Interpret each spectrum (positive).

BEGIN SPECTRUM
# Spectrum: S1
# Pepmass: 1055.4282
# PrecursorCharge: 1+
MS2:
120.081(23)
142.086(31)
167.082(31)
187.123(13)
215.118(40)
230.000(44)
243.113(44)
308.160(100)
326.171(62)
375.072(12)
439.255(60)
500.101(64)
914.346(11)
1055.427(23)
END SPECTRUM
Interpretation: By mass alone: 167.082 C8H11N2O2+, 142.086 C7H12NO2+, 120.081 C8H10N+. Possible markers: 120.081 (phenylalanine immonium). Eluted at 4.9 min.

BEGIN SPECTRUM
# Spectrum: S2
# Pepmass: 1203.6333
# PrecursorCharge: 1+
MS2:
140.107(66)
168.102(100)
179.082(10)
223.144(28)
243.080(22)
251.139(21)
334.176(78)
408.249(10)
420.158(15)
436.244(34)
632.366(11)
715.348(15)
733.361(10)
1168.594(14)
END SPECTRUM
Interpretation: Mass differences fit H2O + NH3 to 1168.594. By mass alone: 140.107 C8H14NO+. Eluted at 4.8 min.

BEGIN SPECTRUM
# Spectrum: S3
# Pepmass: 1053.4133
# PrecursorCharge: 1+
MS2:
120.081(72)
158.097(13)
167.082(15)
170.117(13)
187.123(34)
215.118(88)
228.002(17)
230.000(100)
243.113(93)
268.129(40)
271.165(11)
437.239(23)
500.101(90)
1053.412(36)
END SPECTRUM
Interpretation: By mass alone: 167.082 C8H11N2O2+, 158.097 C11H12N+, 120.081 C8H10N+. Possible markers: 120.081 (phenylalanine immonium). Eluted at 5.1 min.

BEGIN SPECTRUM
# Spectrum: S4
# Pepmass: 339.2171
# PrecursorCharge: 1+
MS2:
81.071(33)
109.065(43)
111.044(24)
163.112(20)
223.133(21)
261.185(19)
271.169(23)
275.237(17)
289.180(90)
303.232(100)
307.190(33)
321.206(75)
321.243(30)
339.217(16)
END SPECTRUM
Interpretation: Ion formula probably C19H31O5+. Confidence 0.83. Eluted at 5.5 min.
Fragment ions: 81.071 = C6H9+; 109.065 = C7H9O+; 111.044 = C6H7O2+; 163.112 = C11H15O+ (loss of C8H16O4); 223.133 = C13H19O3+ (loss of C6H12O2); 261.185 = C17H25O2+ (loss of C2H6O3); 271.169 = C18H23O2+ (loss of CH8O3); 289.180 = C18H25O3+ (loss of CH6O2); 307.190 = C18H27O4+ (loss of CH4O); 321.206 = C19H29O4+ (loss of H2O); 339.217 = precursor

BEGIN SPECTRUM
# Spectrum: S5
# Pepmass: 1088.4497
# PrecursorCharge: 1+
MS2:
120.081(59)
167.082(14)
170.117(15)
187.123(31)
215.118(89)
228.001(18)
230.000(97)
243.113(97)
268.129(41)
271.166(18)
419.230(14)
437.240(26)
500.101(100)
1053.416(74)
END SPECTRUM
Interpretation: Mass differences fit H2O + NH3 to 1053.416. By mass alone: 167.082 C8H11N2O2+, 120.081 C8H10N+. Possible markers: 120.081 (phenylalanine immonium). Eluted at 5.1 min.

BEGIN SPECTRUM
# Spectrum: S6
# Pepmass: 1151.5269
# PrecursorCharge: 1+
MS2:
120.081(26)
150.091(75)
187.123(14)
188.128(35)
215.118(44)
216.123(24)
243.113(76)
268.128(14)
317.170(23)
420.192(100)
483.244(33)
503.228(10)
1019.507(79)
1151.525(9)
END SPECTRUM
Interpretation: By mass alone: 150.091 C9H12NO+, 120.081 C8H10N+. Possible markers: 120.081 (phenylalanine immonium). Eluted at 4.7 min.

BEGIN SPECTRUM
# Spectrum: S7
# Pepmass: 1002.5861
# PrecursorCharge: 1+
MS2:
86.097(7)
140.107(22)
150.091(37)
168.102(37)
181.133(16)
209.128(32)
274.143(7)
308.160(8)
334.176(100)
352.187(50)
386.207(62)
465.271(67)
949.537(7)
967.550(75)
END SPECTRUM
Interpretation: Mass differences fit H2O + NH3 to 967.550. By mass alone: 150.091 C9H12NO+, 140.107 C8H14NO+, 86.097 C5H12N+. Eluted at 4.7 min.

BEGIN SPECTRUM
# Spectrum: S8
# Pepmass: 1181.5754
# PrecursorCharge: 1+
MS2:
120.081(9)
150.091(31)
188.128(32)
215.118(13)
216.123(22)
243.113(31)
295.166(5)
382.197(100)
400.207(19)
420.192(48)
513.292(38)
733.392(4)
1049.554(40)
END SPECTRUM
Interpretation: By mass alone: 150.091 C9H12NO+, 120.081 C8H10N+. Eluted at 5.1 min.

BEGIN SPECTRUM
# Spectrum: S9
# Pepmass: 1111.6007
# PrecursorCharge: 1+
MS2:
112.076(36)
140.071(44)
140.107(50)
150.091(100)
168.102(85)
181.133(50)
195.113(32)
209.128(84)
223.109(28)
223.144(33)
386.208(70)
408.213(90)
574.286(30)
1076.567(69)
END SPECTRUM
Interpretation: Mass differences fit H2O + NH3 to 1076.567. By mass alone: 150.091 C9H12NO+, 140.107 C8H14NO+, 140.071 C7H10NO2+, 112.076 C6H10NO+. Eluted at 4.6 min.

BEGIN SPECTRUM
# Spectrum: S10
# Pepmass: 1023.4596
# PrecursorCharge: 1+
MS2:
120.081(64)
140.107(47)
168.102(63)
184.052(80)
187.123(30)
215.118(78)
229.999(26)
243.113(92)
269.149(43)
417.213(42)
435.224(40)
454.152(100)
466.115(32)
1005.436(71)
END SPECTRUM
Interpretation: By mass alone: 120.081 C8H10N+. Possible markers: 120.081 (phenylalanine immonium). Eluted at 4.8 min.

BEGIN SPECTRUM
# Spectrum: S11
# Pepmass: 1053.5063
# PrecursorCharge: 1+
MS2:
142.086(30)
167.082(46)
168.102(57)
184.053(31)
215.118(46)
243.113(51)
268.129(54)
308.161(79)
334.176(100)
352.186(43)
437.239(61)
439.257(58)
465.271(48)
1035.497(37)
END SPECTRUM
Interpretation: Mass differences fit H2O to 1035.497. By mass alone: 167.082 C8H11N2O2+, 142.086 C7H12NO2+. Eluted at 5.0 min.

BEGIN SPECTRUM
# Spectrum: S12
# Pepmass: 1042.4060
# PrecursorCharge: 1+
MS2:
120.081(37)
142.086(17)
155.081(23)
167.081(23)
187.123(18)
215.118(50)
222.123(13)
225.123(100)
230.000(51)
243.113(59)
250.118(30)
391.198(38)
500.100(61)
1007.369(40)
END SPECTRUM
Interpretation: Mass differences fit H2O + NH3 to 1007.369. By mass alone: 167.081 C8H11N2O2+, 155.081 C7H11N2O2+, 142.086 C7H12NO2+, 120.081 C8H10N+. Possible markers: 120.081 (phenylalanine immonium). Eluted at 4.8 min.

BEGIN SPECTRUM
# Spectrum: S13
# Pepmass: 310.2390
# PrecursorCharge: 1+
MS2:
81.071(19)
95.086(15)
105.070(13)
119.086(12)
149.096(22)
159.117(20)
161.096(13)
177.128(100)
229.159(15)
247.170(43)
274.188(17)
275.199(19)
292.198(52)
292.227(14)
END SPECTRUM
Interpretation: Ion formula probably C18H32NO3+. Confidence 0.57. Eluted at 5.5 min.
Fragment ions: 81.071 = C6H9+; 95.086 = C7H11+; 105.070 = C8H9+; 119.086 = C9H11+ (loss of C9H21NO3); 149.096 = C10H13O+ (loss of C8H19NO2); 159.117 = C12H15+ (loss of C6H17NO3); 161.096 = C11H13O+ (loss of C7H19NO2); 177.128 = C12H17O+ (loss of C6H15NO2); 229.159 = C16H21O+ (loss of C2H11NO2); 247.170 = C16H23O2+ (loss of C2H9NO); 292.227 = C18H30NO2+ (loss of H2O)

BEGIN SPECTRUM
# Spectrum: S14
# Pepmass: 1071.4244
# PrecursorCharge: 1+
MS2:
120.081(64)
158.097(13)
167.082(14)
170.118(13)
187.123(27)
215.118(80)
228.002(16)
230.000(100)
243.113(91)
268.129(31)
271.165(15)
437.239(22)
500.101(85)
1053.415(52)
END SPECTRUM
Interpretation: Mass differences fit H2O to 1053.415. By mass alone: 170.118 C9H16NO2+, 158.097 C11H12N+, 120.081 C8H10N+. Possible markers: 120.081 (phenylalanine immonium). Eluted at 5.1 min.

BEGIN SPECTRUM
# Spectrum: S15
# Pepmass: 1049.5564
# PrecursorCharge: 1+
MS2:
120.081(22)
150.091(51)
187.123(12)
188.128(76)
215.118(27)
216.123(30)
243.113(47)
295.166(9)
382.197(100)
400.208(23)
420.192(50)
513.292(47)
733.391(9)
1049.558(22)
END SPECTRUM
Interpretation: By mass alone: 150.091 C9H12NO+, 120.081 C8H10N+. Possible markers: 120.081 (phenylalanine immonium). Eluted at 4.9 min.

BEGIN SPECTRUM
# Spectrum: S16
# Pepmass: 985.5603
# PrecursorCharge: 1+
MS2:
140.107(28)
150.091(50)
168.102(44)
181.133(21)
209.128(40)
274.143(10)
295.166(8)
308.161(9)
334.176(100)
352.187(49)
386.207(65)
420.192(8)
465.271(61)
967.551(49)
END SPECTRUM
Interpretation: Mass differences fit H2O to 967.551. By mass alone: 150.091 C9H12NO+, 140.107 C8H14NO+. Eluted at 4.7 min.

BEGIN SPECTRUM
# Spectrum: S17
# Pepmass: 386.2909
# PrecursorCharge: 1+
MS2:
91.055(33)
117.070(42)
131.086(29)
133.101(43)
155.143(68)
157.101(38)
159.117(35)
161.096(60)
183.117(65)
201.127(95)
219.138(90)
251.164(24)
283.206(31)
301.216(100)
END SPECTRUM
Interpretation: Ion C21H40NO5+, likely [M+NH4]+ of C21H36O5; structure open. A better scan would help confirm this. Confidence 0.85. Eluted at 5.2 min.
Fragment ions: 91.055 = C7H7+; 117.070 = C9H9+; 131.086 = C10H11+; 133.101 = C10H13+; 155.143 = C10H19O+; 157.101 = C12H13+; 159.117 = C12H15+; 161.096 = C11H13O+; 183.117 = C14H15+; 201.127 = C14H17O+ (loss of C7H23NO4); 283.206 = C20H27O+ (loss of CH13NO4); 301.216 = C20H29O2+ (loss of CH11NO3)

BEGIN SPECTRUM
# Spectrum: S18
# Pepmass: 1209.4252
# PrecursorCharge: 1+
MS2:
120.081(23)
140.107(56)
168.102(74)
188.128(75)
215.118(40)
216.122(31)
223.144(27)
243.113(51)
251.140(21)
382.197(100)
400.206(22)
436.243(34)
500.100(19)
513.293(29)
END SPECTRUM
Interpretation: By mass alone: 140.107 C8H14NO+, 120.081 C8H10N+. Possible markers: 120.081 (phenylalanine immonium). Eluted at 5.3 min.

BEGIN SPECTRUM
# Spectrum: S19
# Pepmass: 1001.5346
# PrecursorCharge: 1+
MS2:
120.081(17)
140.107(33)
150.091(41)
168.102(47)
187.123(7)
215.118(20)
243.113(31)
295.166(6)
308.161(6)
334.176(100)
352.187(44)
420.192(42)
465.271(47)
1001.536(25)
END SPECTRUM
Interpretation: By mass alone: 150.091 C9H12NO+, 140.107 C8H14NO+, 120.081 C8H10N+. Possible markers: 120.081 (phenylalanine immonium). Eluted at 4.8 min.

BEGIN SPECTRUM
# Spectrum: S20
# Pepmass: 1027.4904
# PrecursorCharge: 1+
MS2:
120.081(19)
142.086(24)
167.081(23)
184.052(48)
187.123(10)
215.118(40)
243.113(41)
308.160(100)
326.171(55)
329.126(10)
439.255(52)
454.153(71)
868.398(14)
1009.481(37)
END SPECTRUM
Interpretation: Mass differences fit H2O to 1009.481. By mass alone: 142.086 C7H12NO2+, 120.081 C8H10N+. Possible markers: 120.081 (phenylalanine immonium). Eluted at 4.9 min.

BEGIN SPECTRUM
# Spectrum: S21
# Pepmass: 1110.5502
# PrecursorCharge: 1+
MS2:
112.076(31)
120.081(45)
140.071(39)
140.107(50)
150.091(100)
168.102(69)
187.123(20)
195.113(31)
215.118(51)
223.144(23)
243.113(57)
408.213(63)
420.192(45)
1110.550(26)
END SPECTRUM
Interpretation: By mass alone: 150.091 C9H12NO+, 140.107 C8H14NO+, 140.071 C7H10NO2+, 120.081 C8H10N+, 112.076 C6H10NO+. Possible markers: 120.081 (phenylalanine immonium). Eluted at 4.7 min.

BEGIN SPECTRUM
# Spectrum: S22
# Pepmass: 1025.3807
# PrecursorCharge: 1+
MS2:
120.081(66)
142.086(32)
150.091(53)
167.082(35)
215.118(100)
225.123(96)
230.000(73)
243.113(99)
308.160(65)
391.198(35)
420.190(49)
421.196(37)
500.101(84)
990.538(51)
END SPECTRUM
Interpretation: By mass alone: 167.082 C8H11N2O2+, 150.091 C9H12NO+, 142.086 C7H12NO2+, 120.081 C8H10N+. Possible markers: 120.081 (phenylalanine immonium). Eluted at 4.8 min.

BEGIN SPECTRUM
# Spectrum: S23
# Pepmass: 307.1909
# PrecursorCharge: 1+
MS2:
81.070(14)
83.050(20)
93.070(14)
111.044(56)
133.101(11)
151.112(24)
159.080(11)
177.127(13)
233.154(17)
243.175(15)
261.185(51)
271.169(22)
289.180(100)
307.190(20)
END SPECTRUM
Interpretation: Tentatively the lipid FA 18:5;O2 (C18H26O4, [M+H]+). Confidence 0.55. Eluted at 5.3 min.
Fragment ions: 81.070 = C6H9+; 83.050 = C5H7O+; 93.070 = C7H9+; 111.044 = C6H7O2+ (loss of C12H20O2); 133.101 = C10H13+ (loss of C8H14O4); 151.112 = C10H15O+ (loss of C8H12O3); 159.080 = C11H11O+ (loss of C7H16O3); 177.127 = C12H17O+ (loss of C6H10O3); 233.154 = C15H21O2+ (loss of C3H6O2); 243.175 = C17H23O+ (loss of CH2O2 + H2O); 261.185 = C17H25O2+ (loss of CH2O2); 271.169 = C18H23O2+ (loss of 2 H2O); 289.180 = C18H25O3+ (loss of H2O); 307.190 = precursor

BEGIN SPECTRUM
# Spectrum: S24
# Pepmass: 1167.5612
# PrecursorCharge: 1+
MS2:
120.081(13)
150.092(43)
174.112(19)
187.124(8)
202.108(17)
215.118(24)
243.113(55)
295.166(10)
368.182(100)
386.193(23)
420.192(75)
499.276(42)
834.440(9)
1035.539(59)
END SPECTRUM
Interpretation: By mass alone: 174.112 C8H16NO3+, 150.092 C9H12NO+, 120.081 C8H10N+. Eluted at 4.8 min.

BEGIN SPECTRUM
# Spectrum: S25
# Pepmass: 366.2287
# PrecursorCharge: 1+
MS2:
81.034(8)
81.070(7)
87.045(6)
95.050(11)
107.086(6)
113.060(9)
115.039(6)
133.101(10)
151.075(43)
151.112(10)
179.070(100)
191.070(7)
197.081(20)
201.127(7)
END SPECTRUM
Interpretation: Tentative formulas, best first: C20H32NO5+ (100% of fragment height). Assuming C20H32NO5+: main product ions: 201.127 C14H17O+, 197.081 C10H13O4+, 191.070 C11H11O3+, 179.070 C10H11O3+, 151.112 C10H15O+, 151.075 C9H11O2+, 133.101 C10H13+, 115.039 C5H7O3+, 113.060 C6H9O2+, 107.086 C8H11+, 95.050 C6H7O+, 87.045 C4H7O2+, 81.070 C6H9+, 81.034 C5H5O+. Eluted at 5.5 min.

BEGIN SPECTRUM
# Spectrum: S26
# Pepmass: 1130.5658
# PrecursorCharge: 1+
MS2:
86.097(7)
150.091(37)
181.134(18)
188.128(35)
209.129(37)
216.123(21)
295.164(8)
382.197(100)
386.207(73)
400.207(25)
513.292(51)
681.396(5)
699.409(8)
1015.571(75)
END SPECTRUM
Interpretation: By mass alone: 150.091 C9H12NO+, 86.097 C5H12N+. Eluted at 4.9 min.

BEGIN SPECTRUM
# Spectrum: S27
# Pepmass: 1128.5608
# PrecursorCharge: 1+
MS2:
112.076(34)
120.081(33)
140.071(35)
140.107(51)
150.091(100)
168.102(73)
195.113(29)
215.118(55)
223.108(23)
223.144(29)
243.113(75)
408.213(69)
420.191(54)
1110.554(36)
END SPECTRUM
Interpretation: Mass differences fit H2O to 1110.554. By mass alone: 150.091 C9H12NO+, 140.107 C8H14NO+, 140.071 C7H10NO2+, 120.081 C8H10N+, 112.076 C6H10NO+. Possible markers: 120.081 (phenylalanine immonium). Eluted at 4.7 min.

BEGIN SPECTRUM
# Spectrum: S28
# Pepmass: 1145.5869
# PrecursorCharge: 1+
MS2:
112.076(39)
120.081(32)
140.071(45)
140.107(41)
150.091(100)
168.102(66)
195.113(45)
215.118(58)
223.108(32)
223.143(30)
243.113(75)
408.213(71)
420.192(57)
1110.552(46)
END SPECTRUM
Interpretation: Mass differences fit H2O + NH3 to 1110.552. By mass alone: 150.091 C9H12NO+, 140.107 C8H14NO+, 140.071 C7H10NO2+, 120.081 C8H10N+, 112.076 C6H10NO+. Possible markers: 120.081 (phenylalanine immonium). Eluted at 4.7 min.

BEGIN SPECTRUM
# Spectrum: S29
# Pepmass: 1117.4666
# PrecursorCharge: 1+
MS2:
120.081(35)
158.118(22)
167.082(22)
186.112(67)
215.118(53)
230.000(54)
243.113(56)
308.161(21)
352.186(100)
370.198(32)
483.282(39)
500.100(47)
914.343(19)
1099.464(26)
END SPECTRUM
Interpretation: By mass alone: 167.082 C8H11N2O2+, 158.118 C8H16NO2+, 120.081 C8H10N+. Possible markers: 120.081 (phenylalanine immonium). Eluted at 4.9 min.

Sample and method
Organism or sample type: Rivularia
Instrument: Q Exactive
Method: metabolomics LC-MS/MS, positive mode, Q Exactive
Dataset: Native Metabolomics Protease Inhibitor Screening of Cyanobacteria Extracts
